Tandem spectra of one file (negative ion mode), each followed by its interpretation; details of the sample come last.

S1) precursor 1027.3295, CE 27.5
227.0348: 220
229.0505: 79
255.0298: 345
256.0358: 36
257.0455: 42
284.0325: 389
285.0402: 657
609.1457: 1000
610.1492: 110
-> Tentative composition C46H59O26-.

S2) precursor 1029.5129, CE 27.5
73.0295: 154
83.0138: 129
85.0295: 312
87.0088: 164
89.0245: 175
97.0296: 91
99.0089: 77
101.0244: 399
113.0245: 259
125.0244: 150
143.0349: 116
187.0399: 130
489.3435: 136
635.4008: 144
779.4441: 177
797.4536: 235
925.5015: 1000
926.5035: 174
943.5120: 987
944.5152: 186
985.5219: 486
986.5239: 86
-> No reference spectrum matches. No formula scored well. Fragments with one fitting formula: 125.0244 C6H5O3-, 113.0245 C5H5O3-, 101.0244 C4H5O3-, 99.0089 C4H3O3-, 97.0296 C5H5O2-, 89.0245 C3H5O3-, 87.0088 C3H3O3-, 85.0295 C4H5O2-, 83.0138 C4H3O2-, 73.0295 C3H5O2-. Commonly read as 113.0245 (hexuronic acid or hexose fragment), 89.0245 (lactate), though other structures fit.

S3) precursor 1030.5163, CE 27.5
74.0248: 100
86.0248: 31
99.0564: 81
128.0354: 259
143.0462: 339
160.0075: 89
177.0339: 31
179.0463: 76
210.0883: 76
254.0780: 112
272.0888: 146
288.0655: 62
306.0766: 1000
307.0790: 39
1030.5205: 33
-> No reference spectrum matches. No formula scored well. Fragments with one fitting formula: 143.0462 C5H7N2O3-, 128.0354 C5H6NO3-, 99.0564 C4H7N2O-, 74.0248 C2H4NO2-.

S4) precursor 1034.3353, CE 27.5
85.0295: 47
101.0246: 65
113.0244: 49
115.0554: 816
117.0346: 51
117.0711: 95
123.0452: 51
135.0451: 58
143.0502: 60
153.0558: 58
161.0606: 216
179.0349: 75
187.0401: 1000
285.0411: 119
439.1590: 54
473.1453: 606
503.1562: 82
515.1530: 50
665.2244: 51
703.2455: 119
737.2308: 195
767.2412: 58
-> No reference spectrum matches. No formula scored well. Fragments with one fitting formula: 153.0558 C8H9O3-, 143.0502 C10H7O-, 123.0452 C7H7O2-, 117.0711 C9H9-, 117.0346 C8H5O-, 115.0554 C9H7-, 101.0246 C4H5O3-.

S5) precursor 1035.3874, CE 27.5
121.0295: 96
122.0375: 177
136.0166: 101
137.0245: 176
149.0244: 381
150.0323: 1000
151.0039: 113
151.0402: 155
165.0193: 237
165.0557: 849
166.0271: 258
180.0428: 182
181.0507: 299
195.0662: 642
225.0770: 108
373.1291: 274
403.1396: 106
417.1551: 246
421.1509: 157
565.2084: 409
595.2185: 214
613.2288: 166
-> C53H63O21-; most likely C52H62O19 as [M+HCOO]-. No structure assigned.
Fragment ions: 121.0295 C7H5O2-; 122.0375 C7H6O2-•; 136.0166 C7H4O3-•; 137.0245 C7H5O3-; 149.0244 C8H5O3-; 150.0323 C8H6O3-•; 151.0402 C8H7O3-; 165.0193 C8H5O4-; 165.0557 C9H9O3-; 166.0271 C8H6O4-•; 180.0428 C9H8O4-•; 181.0507 C9H9O4-; 195.0662 C10H11O4-; 225.0770 C11H13O5-; 373.1291 C20H21O7-; 403.1396 C21H23O8-; 421.1509 C21H25O9-; 595.2185 C32H35O11-; 613.2288 C32H37O12-

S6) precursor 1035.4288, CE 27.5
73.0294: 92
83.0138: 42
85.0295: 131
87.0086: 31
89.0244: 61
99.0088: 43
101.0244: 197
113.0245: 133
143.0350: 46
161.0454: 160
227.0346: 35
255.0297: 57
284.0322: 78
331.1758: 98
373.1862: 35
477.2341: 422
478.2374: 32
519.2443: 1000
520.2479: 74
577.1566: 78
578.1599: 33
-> Tentative composition C47H71O25-.
Fragment ions: 73.0294 C3H5O2-; 83.0138 C4H3O2-; 85.0295 C4H5O2-; 89.0244 C3H5O3-; 99.0088 C4H3O3-; 101.0244 C4H5O3-; 113.0245 C5H5O3-; 143.0350 C6H7O4-; 161.0454 C6H9O5-; 477.2341 C22H37O11-; 577.1566 C27H29O14-

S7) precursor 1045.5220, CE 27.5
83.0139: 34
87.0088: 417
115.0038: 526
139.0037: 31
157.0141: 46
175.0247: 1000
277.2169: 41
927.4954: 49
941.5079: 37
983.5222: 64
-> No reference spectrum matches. No formula scored well. Fragments with one fitting formula: 115.0038 C4H3O4-, 87.0088 C3H3O3-.

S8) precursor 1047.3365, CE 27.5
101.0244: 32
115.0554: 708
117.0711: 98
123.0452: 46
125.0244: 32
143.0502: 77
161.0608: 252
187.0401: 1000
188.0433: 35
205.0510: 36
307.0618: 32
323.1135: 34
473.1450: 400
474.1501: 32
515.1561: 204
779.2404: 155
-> [M-H]- of C49H60O25; a weak lead is CC(=O)OCC1OC(OC(CC(=O)OCc2ccc(OC3OC(CO)C(O)C(O)C3O)cc2)(Cc2ccccc2)C(=O)OCc2ccc(OC3OC(CO)C(O)C(O)C3O)cc2)C(OC(C)=O)C(O)C1OC(C)=O or something close to it.
Fragment ions: 115.0554 C9H7-; 117.0711 C9H9-; 123.0452 C7H7O2-; 143.0502 C10H7O-; 161.0608 C10H9O2-; 187.0401 C11H7O3-; 515.1561 C26H27O11-; 779.2404 C36H43O19-

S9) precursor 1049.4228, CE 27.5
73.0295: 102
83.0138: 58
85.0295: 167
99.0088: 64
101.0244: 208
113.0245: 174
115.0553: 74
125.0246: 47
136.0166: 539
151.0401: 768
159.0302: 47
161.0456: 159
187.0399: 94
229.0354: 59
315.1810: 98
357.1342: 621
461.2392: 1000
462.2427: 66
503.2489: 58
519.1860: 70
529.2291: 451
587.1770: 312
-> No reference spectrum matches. No formula scored well. Fragments with one fitting formula: 151.0401 C8H7O3-, 115.0553 C9H7-, 113.0245 C5H5O3-, 101.0244 C4H5O3-, 99.0088 C4H3O3-, 85.0295 C4H5O2-, 83.0138 C4H3O2-, 73.0295 C3H5O2-. Commonly read as 113.0245 (hexuronic acid or hexose fragment), though other structures fit.

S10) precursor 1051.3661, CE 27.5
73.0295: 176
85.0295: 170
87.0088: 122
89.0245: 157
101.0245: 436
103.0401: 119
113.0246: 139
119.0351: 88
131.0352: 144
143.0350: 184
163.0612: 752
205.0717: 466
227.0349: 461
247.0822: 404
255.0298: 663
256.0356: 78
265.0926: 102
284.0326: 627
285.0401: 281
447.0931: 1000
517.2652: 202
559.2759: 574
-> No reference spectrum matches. No formula scored well. Fragments with one fitting formula: 131.0352 C5H7O4-, 119.0351 C4H7O4-, 113.0246 C5H5O3-, 103.0401 C4H7O3-, 101.0245 C4H5O3-, 89.0245 C3H5O3-, 87.0088 C3H3O3-, 85.0295 C4H5O2-, 73.0295 C3H5O2-. Commonly read as 89.0245 (lactate), though other structures fit.

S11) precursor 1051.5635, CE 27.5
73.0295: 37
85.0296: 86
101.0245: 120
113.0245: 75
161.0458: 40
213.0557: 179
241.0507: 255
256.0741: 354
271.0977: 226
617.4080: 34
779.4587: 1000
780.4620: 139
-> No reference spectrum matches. No formula scored well. Fragments with one fitting formula: 113.0245 C5H5O3-, 101.0245 C4H5O3-, 85.0296 C4H5O2-.

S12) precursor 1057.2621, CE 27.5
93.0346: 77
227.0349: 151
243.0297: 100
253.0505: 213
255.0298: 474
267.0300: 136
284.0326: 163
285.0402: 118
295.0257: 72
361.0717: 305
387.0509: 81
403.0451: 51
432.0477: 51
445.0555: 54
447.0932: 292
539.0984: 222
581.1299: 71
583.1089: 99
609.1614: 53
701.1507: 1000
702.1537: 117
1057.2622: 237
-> Tentative composition C52H49O24-.
Fragment ions: 93.0346 C6H5O-; 227.0349 C13H7O4-; 243.0297 C13H7O5-; 253.0505 C15H9O4-; 284.0326 C15H8O6-•; 361.0717 C21H13O6-; 447.0932 C21H19O11-; 609.1614 C31H29O13-; 1057.2622 precursor

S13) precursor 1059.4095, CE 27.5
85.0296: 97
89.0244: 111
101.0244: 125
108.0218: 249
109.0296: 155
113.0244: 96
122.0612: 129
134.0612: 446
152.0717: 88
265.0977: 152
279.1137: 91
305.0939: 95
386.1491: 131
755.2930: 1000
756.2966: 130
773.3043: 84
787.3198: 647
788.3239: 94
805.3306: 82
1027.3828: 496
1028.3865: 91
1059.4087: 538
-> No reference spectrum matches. No formula scored well. Fragments with one fitting formula: 152.0717 C8H10NO2-, 122.0612 C7H8NO-, 113.0244 C5H5O3-, 109.0296 C6H5O2-, 101.0244 C4H5O3-, 89.0244 C3H5O3-, 85.0296 C4H5O2-.

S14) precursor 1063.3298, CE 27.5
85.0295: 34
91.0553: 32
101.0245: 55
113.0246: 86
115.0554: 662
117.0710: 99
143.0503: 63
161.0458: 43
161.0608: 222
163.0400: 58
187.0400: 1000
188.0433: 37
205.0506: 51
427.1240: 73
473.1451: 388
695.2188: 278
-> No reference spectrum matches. No formula scored well. Fragments with one fitting formula: 117.0710 C9H9-, 115.0554 C9H7-, 113.0246 C5H5O3-, 101.0245 C4H5O3-.

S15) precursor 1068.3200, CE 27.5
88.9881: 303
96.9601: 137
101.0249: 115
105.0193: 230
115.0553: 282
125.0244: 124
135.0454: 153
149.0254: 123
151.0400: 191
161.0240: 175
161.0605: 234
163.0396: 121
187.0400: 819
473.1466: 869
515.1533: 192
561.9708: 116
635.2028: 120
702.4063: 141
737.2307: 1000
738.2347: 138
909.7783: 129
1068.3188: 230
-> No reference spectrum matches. No formula scored well. Fragments with one fitting formula: 151.0400 C8H7O3-, 125.0244 C6H5O3-, 115.0553 C9H7-, 105.0193 C3H5O4-, 101.0249 C4H5O3-.

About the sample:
Source given for the study: Arundina graminifolia
Acquired on: Q Exactive
Title: Reference metabolome of Arundina graminifolia, several tissues, redundant spectra removed
